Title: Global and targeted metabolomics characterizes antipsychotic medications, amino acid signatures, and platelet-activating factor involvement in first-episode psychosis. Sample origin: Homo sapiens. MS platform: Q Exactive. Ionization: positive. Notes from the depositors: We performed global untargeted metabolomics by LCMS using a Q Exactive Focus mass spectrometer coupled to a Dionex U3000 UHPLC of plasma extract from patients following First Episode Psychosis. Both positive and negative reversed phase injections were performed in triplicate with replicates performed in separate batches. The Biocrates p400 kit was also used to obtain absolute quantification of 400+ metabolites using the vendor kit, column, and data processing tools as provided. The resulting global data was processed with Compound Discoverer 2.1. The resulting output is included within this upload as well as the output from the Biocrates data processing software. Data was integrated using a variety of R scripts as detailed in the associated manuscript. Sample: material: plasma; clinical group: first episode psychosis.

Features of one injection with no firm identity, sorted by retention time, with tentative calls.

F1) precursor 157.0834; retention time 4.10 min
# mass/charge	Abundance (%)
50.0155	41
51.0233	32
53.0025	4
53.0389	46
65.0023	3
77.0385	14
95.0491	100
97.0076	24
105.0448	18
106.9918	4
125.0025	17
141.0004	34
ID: Tentative composition C6H14NaO3+. The call may need more than this one scan.

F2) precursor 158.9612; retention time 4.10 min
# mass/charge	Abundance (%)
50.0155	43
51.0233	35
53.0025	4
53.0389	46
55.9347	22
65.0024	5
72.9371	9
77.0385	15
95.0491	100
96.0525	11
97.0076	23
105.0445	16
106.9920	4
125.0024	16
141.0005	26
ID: Likely iron adduct ion: FeC3H5NO3+. This scan alone may not settle the call.

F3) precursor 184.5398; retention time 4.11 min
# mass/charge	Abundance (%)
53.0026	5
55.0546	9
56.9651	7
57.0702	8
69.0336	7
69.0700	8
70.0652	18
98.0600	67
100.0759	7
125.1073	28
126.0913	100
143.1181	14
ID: Formula: undetermined. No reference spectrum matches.
